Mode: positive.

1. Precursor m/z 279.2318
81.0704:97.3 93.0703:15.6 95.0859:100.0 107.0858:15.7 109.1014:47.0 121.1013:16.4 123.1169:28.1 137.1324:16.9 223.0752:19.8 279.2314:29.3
Likely the lipid FA 18:3 (C18H30O2, [M+H]+). Estimated probability 0.82. Retention 5.2 min.
Annotated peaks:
  279.2314: C18H31O2+ (precursor)
  137.1324: C10H17+
  123.1169: C9H15+
  121.1013: C9H13+
  109.1014: C8H13+
  107.0858: C8H11+
  95.0859: C7H11+
  93.0703: C7H9+
  81.0704: C6H9+

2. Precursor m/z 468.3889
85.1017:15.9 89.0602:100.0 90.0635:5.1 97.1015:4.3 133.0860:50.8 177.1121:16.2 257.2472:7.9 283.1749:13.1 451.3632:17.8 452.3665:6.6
C24H54NO7+; most likely C24H50O7 as [M+NH4]+. No structure assigned. Estimated probability 0.80. Retention 5.3 min.
Possible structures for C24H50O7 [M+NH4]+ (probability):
  Hexaethylene glycol monododecyl ether, CCCCCCCCCCCCOCCOCCOCCOCCOCCOCCO (38%)
  CCCCCCCCCCC(C)OCCOCCOCCOCCOCCOCCO (in silico) (5%)
  none of these (57%)
Annotated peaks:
  451.3632: C24H51O7+ loss of NH3
  283.1749: C12H27O7+
  257.2472: C16H33O2+
  97.1015: C7H13+
  85.1017: C6H13+

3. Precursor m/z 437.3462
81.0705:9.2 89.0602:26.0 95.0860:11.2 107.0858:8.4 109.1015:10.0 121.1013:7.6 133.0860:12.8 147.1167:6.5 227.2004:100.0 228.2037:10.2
[M+H]+ of C23H48O7; a weak lead is CCCCCCCCCCCOCCOCCOCCOCCOCCOCCO or something close to it. Likely class: Organooxygen compounds. This scan alone may not settle the call. Estimated probability 0.52. Retention 5.4 min.
Possible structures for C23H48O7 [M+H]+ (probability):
  CCCCCCCCCCCOCCOCCOCCOCCOCCOCCO (52%)
  none of these (48%)
Annotated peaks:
  227.2004: C14H27O2+
  147.1167: C11H15+
  121.1013: C9H13+
  109.1015: C8H13+
  107.0858: C8H11+
  95.0860: C7H11+
  89.0602: C4H9O2+
  81.0705: C6H9+

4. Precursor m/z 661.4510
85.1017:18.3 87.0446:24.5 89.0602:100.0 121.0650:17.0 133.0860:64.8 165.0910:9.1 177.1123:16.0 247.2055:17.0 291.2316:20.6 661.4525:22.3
[M+H]+ of C35H64O11; a weak lead is CCCCCCCCCc1ccc(OCCOCCOCCOCCOCCOCCOCCOCCOCCOCCO)cc1 or something close to it. Likely class: Phenol ethers. Estimated probability 0.52. Retention 5.4 min.
Possible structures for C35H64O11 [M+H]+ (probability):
  CCCCCCCCCc1ccc(OCCOCCOCCOCCOCCOCCOCCOCCOCCOCCO)cc1 (28%)
  CC(C)C(C)CC(C)(C)c1ccc(OCCOCCOCCOCCOCCOCCOCCOCCOCCOCCO)cc1 (7%)
  CCCCCCC(C)(C)c1ccc(OCCOCCOCCOCCOCCOCCOCCOCCOCCOCCO)cc1 (3%)
  CCC(C)CCC(CC)c1ccc(OCCOCCOCCOCCOCCOCCOCCOCCOCCOCCO)cc1 (3%)
  CC(C)CCCCCCc1ccc(OCCOCCOCCOCCOCCOCCOCCOCCOCCOCCO)cc1 (3%)
  none of these (56%)
Annotated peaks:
  661.4525: C35H65O11+ (precursor)
  291.2316: C19H31O2+
  247.2055: C17H27O+
  177.1123: C8H17O4+
  165.0910: C10H13O2+
  121.0650: C8H9O+
  89.0602: C4H9O2+
  87.0446: C4H7O2+
  85.1017: C6H13+

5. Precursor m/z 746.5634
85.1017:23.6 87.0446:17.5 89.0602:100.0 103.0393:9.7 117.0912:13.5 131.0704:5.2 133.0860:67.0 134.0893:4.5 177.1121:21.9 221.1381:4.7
[M+NH4]+ of C37H76O13; a weak lead is CCCCCCCCCCCCCOCCOCCOCCOCCOCCOCCOCCOCCOCCOCCOCCOCCO or something close to it. Estimated probability 0.51. Retention 5.5 min.
Possible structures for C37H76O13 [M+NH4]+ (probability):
  CCCCCCCCCCCCCOCCOCCOCCOCCOCCOCCOCCOCCOCCOCCOCCOCCO (37%)
  CC(C)CCCCCCCCCCOCCOCCOCCOCCOCCOCCOCCOCCOCCOCCOCCOCCO (4%)
  none of these (59%)
Annotated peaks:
  221.1381: C10H21O5+
  177.1121: C8H17O4+
  131.0704: C6H11O3+
  117.0912: C6H13O2+
  103.0393: C4H7O3+
  89.0602: C4H9O2+
  87.0446: C4H7O2+
  85.1017: C6H13+

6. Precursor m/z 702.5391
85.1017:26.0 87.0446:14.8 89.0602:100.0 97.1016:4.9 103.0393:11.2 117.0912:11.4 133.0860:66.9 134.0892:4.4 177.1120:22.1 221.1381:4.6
C35H76NO12+; most likely C35H72O12 as [M+NH4]+. No structure assigned. Estimated probability 0.79. Retention 5.5 min.
Possible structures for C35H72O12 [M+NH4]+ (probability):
  CCCCCCCCCCCCCOCCOCCOCCOCCOCCOCCOCCOCCOCCOCCOCCO (47%)
  CC(C)CCCCCCCCCCOCCOCCOCCOCCOCCOCCOCCOCCOCCOCCOCCO (4%)
  none of these (49%)
Annotated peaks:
  221.1381: C10H21O5+
  177.1120: C8H17O4+
  117.0912: C6H13O2+
  103.0393: C4H7O3+
  97.1016: C7H13+
  89.0602: C4H9O2+
  87.0446: C4H7O2+
  85.1017: C6H13+

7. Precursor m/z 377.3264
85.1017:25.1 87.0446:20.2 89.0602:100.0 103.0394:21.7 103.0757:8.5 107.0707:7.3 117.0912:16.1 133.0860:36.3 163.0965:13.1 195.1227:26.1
[M+H]+ of C21H44O5; a weak lead is 2-[2-[2-(2-tridecoxyethoxy)ethoxy]ethoxy]ethanol, CCCCCCCCCCCCCOCCOCCOCCOCCO or something close to it. Estimated probability 0.58. Retention 5.5 min.
Possible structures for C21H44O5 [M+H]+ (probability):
  2-[2-[2-(2-tridecoxyethoxy)ethoxy]ethoxy]ethanol, CCCCCCCCCCCCCOCCOCCOCCOCCO (58%)
  none of these (42%)
Annotated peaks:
  195.1227: C8H19O5+
  163.0965: C7H15O4+
  117.0912: C6H13O2+
  107.0707: C4H11O3+
  103.0757: C5H11O2+
  103.0394: C4H7O3+
  87.0446: C4H7O2+
  85.1017: C6H13+

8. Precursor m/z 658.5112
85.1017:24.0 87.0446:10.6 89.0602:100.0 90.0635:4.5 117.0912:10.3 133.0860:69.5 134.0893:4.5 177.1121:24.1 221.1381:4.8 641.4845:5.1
[M+NH4]+ of C33H68O11; a weak lead is C13-Alcohol-10-ethoxylate, CCCCCCCCCCCCCOCCOCCOCCOCCOCCOCCOCCOCCOCCOCCO or something close to it. Estimated probability 0.52. Retention 5.5 min.
Possible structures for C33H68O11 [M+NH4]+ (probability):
  C13-Alcohol-10-ethoxylate, CCCCCCCCCCCCCOCCOCCOCCOCCOCCOCCOCCOCCOCCOCCO (41%)
  CC(C)CCCCCCCCCCOCCOCCOCCOCCOCCOCCOCCOCCOCCOCCO (5%)
  none of these (54%)
Annotated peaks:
  641.4845: C33H69O11+ loss of NH3
  221.1381: C10H21O5+
  177.1121: C8H17O4+
  117.0912: C6H13O2+
  89.0602: C4H9O2+
  87.0446: C4H7O2+
  85.1017: C6H13+

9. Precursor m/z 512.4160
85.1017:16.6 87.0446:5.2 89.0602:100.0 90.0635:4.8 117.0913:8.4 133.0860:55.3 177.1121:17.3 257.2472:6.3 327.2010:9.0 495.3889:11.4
Likely Dodecylheptaglycol, CCCCCCCCCCCCOCCOCCOCCOCCOCCOCCOCCO or a close isomer (C26H54O8, [M+NH4]+). Likely class: Organooxygen compounds. Estimated probability 0.70. Retention 5.5 min.
Possible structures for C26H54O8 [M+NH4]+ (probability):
  Dodecylheptaglycol, CCCCCCCCCCCCOCCOCCOCCOCCOCCOCCOCCO (70%)
  none of these (30%)
Annotated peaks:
  495.3889: C26H55O8+ loss of NH3
  327.2010: C14H31O8+
  257.2472: C16H33O2+
  177.1121: C8H17O4+
  117.0913: C6H13O2+
  89.0602: C4H9O2+
  87.0446: C4H7O2+
  85.1017: C6H13+

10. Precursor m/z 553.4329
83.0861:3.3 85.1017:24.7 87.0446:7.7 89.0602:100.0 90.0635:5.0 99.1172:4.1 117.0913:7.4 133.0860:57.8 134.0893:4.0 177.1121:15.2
Tentative composition C29H61O9+. Likely class: Organooxygen compounds. Estimated probability 0.88. Retention 5.6 min.
Annotated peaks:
  177.1121: C8H17O4+
  117.0913: C6H13O2+
  99.1172: C7H15+
  89.0602: C4H9O2+
  87.0446: C4H7O2+
  85.1017: C6H13+

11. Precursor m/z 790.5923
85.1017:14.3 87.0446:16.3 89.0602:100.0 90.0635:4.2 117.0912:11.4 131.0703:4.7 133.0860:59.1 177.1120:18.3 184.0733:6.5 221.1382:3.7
C39H84NO14+; most likely C39H80O14 as [M+NH4]+. No structure assigned. Estimated probability 0.83. Retention 5.6 min.
Possible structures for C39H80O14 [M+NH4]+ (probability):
  CCCCCCCCCCCCCOCCOCCOCCOCCOCCOCCOCCOCCOCCOCCOCCOCCOCCO (45%)
  CC(C)CCCCCCCCCCOCCOCCOCCOCCOCCOCCOCCOCCOCCOCCOCCOCCOCCO (5%)
  none of these (50%)
Annotated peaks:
  177.1120: C8H17O4+
  131.0703: C6H11O3+
  117.0912: C6H13O2+
  89.0602: C4H9O2+
  87.0446: C4H7O2+
  85.1017: C6H13+

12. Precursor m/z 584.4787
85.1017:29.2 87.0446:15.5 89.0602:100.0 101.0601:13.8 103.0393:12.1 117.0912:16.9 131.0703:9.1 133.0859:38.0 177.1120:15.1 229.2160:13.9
Low-mass fragments fit 117.0912 C6H13O2+, 103.0393 C4H7O3+, 101.0601 C5H9O2+, 89.0602 C4H9O2+, 87.0446 C4H7O2+, 85.1017 C6H13+. Often a marker: 89.0602 (polyethylene glycol unit); isomers are possible. Retention 5.7 min.

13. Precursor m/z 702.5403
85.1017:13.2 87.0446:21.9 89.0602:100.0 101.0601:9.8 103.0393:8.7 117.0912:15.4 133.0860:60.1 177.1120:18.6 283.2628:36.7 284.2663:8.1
C35H76NO12+; most likely C35H72O12 as [M+NH4]+. No structure assigned. Estimated probability 0.76. Retention 5.7 min.
Possible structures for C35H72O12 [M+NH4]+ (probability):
  CCCCCCCCCCCCCOCCOCCOCCOCCOCCOCCOCCOCCOCCOCCOCCO (47%)
  CC(C)CCCCCCCCCCOCCOCCOCCOCCOCCOCCOCCOCCOCCOCCOCCO (4%)
  none of these (49%)
Annotated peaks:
  283.2628: C18H35O2+
  177.1120: C8H17O4+
  117.0912: C6H13O2+
  103.0393: C4H7O3+
  101.0601: C5H9O2+
  89.0602: C4H9O2+
  87.0446: C4H7O2+
  85.1017: C6H13+

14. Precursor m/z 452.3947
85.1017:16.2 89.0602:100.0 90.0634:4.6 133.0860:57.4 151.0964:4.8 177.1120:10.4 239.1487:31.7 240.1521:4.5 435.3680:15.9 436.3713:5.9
[M+NH4]+ of C24H50O6; a weak lead is CCCCCCCCCCCCCCOCCOCCOCCOCCOCCO or something close to it. Estimated probability 0.55. Retention 5.8 min.
Possible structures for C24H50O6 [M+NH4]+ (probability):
  CCCCCCCCCCCCCCOCCOCCOCCOCCOCCO (55%)
  none of these (45%)
Annotated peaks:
  435.3680: C24H51O6+ loss of NH3
  239.1487: C10H23O6+
  151.0964: C6H15O4+
  85.1017: C6H13+

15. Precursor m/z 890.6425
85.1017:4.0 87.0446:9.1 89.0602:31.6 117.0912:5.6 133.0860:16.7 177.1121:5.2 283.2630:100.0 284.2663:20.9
Likely CCCCCCCCCCCCCCCC(=O)OCCOCCOCCOCCOCCOCCOCCOCCOCCOCCOCCOCCOCCOCCO or a close isomer (C44H88O16, [M+NH4]+). Estimated probability 0.73. Retention 5.8 min.
Possible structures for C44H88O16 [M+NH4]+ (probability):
  CCCCCCCCCCCCCCCC(=O)OCCOCCOCCOCCOCCOCCOCCOCCOCCOCCOCCOCCOCCOCCO (73%)
  none of these (27%)
Annotated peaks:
  283.2630: C18H35O2+
  177.1121: C8H17O4+
  117.0912: C6H13O2+
  89.0602: C4H9O2+
  87.0446: C4H7O2+
  85.1017: C6H13+

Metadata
Source: Homo sapiens
Acquired on: Q Exactive
Study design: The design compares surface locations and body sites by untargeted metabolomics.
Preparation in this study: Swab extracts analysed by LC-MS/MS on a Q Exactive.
Material: skin swab
Title: MS Human habitat Group 3
Repository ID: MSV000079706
